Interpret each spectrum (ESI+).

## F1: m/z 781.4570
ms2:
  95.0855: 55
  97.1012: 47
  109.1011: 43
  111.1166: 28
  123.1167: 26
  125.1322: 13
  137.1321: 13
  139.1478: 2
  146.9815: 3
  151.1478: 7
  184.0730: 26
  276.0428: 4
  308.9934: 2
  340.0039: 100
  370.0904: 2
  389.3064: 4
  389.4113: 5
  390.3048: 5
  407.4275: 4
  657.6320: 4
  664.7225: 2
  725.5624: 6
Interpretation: Small ions: 125.1322 C9H17+, 111.1166 C8H15+, 97.1012 C7H13+. RT = 66.0 min

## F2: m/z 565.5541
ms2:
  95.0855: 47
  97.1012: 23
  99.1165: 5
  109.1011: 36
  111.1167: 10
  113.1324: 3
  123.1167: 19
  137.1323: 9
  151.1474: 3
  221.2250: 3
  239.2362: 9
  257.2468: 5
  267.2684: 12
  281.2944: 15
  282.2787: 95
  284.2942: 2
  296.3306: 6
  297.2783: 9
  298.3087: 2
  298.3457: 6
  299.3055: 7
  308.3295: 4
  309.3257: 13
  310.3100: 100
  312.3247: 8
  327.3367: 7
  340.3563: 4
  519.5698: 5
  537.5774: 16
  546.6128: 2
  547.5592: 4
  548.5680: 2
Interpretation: Small ions: 111.1167 C8H15+, 97.1012 C7H13+. RT = 65.6 min

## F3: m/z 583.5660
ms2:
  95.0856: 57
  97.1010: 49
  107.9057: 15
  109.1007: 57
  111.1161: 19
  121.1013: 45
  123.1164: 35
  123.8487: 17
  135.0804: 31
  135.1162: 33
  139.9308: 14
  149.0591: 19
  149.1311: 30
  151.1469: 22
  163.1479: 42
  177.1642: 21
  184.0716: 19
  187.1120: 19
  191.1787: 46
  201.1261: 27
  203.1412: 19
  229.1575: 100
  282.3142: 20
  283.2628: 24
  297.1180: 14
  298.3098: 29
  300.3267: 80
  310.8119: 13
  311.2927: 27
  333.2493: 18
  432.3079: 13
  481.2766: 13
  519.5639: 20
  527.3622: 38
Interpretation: Small ions: 121.1013 C9H13+, 111.1161 C8H15+, 97.1010 C7H13+, 95.0856 C7H11+. RT = 65.6 min

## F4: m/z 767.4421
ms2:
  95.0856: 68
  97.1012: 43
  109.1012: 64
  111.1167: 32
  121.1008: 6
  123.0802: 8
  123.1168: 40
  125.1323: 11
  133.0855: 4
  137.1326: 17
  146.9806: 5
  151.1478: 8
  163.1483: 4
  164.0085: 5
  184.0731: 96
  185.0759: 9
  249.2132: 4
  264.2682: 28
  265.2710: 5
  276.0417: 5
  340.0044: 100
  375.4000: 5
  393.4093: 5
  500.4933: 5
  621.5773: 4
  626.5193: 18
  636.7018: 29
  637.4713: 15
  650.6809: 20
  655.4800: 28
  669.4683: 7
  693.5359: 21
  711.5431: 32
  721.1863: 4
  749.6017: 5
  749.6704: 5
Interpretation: Small ions: 137.1326 C10H17+, 125.1323 C9H17+, 111.1167 C8H15+, 97.1012 C7H13+, 95.0856 C7H11+. RT = 65.5 min

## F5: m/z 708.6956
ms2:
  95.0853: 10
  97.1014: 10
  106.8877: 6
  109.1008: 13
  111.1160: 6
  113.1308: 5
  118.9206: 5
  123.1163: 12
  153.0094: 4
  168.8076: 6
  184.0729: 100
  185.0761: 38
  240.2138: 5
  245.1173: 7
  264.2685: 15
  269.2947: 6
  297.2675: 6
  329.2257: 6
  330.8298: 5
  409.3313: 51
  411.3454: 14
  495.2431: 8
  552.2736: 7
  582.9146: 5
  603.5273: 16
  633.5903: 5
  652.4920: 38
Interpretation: Small ions: 111.1160 C8H15+, 97.1014 C7H13+. RT = 65.8 min

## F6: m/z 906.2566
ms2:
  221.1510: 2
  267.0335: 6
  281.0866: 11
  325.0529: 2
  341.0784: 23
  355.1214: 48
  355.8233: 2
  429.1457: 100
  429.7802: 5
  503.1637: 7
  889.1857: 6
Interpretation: Reads as siloxane background ion. A better scan would help confirm this. (p = 0.93). RT = 66.3 min

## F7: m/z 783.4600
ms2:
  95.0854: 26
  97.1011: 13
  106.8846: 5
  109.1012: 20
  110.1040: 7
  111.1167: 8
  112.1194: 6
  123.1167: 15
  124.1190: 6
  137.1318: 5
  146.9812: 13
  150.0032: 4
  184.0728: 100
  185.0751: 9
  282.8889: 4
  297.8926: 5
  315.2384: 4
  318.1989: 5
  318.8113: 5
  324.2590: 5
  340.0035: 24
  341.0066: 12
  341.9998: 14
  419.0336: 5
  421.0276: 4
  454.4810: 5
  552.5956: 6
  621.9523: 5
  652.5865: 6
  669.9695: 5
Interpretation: Small ions: 111.1167 C8H15+, 97.1011 C7H13+. RT = 66.1 min

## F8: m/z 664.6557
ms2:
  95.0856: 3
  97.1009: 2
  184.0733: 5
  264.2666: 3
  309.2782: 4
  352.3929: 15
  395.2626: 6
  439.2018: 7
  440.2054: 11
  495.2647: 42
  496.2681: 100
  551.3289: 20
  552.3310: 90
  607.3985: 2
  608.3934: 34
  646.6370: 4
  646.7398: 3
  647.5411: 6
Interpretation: Tentative composition C43H86NO3+. Some main peaks are unassigned, so the spectrum may be mixed. RT = 66.6 min

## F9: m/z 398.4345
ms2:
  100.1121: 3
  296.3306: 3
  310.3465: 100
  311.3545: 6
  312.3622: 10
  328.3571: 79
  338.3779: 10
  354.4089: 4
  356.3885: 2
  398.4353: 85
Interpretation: Tentative composition C26H56NO+. A better scan would help confirm this. (p = 0.77). RT = 66.3 min.
Peak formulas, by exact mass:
  310.3465 C21H44N+ loss of C5H12O
  312.3622 C21H46N+ loss of C5H10O
  328.3571 C21H46NO+ loss of C5H10
  338.3779 C23H48N+ loss of C3H8O
  354.4089 C24H52N+ loss of C2H4O
  398.4353 precursor

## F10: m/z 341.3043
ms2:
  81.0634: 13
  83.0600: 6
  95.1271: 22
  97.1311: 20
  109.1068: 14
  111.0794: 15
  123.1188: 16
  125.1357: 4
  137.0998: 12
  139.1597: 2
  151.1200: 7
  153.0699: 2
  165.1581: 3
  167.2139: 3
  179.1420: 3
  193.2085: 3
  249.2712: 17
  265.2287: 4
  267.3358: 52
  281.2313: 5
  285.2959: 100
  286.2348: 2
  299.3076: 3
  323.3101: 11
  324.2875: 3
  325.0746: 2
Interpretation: The ion is C21H41O3+. A better scan would help confirm this. RT = 65.5 min

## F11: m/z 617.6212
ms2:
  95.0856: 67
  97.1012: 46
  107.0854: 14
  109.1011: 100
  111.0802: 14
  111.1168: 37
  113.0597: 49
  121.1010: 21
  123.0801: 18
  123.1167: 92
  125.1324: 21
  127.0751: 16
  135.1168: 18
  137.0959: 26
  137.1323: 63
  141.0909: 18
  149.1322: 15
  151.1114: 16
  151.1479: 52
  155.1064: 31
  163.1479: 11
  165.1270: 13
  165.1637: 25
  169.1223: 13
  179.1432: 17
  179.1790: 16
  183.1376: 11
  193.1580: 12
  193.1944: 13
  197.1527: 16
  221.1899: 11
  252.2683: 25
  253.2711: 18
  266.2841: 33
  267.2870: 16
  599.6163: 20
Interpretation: Small ions: 135.1168 C10H15+, 125.1324 C9H17+, 111.1168 C8H15+, 97.1012 C7H13+. Candidate ion formulas, none certain: C42H81O2+ (score 0.44, explains 87%). RT = 66.6 min

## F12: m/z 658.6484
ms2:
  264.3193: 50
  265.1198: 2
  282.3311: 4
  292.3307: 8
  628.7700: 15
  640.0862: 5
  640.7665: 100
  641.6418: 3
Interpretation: The ion is C44H84NO2+. A better scan would help confirm this. Some main peaks are unassigned, so the spectrum may be mixed. RT = 65.8 min

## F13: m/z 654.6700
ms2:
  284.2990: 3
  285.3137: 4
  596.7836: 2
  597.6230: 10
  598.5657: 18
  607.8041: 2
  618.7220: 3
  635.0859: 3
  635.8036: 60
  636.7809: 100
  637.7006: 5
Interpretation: Reads as inorganic or metal-containing ion. (p = 0.80). RT = 66.6 min

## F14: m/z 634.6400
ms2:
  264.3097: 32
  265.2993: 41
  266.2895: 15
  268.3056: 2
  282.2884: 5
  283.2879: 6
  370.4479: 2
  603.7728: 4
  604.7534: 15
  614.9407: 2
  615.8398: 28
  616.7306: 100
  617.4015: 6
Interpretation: Tentative composition C42H82NO2+. What was isolated is the M+2 isotope of that ion. RT = 65.8 min

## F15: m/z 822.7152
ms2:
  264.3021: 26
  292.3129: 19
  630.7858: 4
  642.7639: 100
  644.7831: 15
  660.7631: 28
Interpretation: The ion is C50H96NO7+. A better scan would help confirm this. Some main peaks are unassigned, so the spectrum may be mixed. RT = 65.5 min

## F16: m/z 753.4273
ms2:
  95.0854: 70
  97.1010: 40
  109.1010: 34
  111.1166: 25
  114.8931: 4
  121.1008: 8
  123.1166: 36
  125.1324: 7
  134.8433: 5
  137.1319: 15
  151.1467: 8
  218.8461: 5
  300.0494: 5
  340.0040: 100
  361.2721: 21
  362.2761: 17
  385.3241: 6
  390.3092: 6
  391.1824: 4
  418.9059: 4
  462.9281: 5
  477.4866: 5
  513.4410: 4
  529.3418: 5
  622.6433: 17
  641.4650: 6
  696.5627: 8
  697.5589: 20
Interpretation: Small ions: 125.1324 C9H17+, 111.1166 C8H15+, 97.1010 C7H13+. RT = 65.6 min

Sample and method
Sample origin: Homo sapiens
Instrument: LTQ Orbitrap Velos
Preparation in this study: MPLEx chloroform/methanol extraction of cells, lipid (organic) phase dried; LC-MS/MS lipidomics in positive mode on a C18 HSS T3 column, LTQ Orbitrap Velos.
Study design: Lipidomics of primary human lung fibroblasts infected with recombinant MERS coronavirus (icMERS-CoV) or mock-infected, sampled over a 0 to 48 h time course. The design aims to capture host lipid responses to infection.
Sample: treatment: icMERS-CoV infection; time: 24 h; method: lipidomics LC-MS/MS, HSST3 column, positive mode; material: primary lung fibroblasts
Title: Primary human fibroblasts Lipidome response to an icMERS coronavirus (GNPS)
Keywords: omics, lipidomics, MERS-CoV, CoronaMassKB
